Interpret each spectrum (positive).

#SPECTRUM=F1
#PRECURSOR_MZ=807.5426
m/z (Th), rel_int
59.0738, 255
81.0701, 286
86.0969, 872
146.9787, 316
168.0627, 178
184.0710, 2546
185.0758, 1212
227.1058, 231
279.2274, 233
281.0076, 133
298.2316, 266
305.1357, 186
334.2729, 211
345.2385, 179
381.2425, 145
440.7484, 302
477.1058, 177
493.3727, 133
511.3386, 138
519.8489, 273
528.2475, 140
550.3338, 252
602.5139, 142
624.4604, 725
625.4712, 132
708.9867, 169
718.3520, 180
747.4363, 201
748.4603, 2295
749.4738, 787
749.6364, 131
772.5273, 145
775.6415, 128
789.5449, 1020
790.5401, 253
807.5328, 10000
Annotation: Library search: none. No formula scored well. By mass alone: 86.0969 C5H12N+, 81.0701 C6H9+.

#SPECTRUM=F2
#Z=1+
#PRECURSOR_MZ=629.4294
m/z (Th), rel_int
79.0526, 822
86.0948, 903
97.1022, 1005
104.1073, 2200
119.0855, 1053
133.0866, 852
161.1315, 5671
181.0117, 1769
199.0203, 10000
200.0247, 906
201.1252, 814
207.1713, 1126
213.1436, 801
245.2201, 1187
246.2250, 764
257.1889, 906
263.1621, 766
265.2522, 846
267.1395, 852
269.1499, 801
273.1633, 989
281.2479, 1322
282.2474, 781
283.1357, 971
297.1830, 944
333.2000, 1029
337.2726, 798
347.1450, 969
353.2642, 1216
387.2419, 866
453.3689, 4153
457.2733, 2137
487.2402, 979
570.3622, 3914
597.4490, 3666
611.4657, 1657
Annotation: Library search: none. No formula scored well. By mass alone: 119.0855 C9H11+, 104.1073 C5H14NO+, 97.1022 C7H13+. Possible markers: 104.1073 (choline).

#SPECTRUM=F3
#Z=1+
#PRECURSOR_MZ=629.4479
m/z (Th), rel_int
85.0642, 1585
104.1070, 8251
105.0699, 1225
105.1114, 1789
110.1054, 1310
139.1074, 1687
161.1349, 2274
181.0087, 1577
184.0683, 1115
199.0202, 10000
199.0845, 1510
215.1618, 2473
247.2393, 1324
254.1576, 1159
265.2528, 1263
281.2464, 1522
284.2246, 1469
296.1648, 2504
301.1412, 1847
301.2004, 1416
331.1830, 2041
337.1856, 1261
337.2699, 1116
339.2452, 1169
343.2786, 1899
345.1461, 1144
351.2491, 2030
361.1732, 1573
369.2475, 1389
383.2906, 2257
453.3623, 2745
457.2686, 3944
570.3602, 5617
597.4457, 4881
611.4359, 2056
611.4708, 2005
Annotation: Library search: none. No formula scored well. Mass differences fit H2O to 611.4359. By mass alone: 105.0699 C8H9+, 104.1070 C5H14NO+. Possible markers: 104.1070 (choline).

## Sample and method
Organism: Homo sapiens
Mass spectrometer: 6545 Q-TOF LC/MS
Study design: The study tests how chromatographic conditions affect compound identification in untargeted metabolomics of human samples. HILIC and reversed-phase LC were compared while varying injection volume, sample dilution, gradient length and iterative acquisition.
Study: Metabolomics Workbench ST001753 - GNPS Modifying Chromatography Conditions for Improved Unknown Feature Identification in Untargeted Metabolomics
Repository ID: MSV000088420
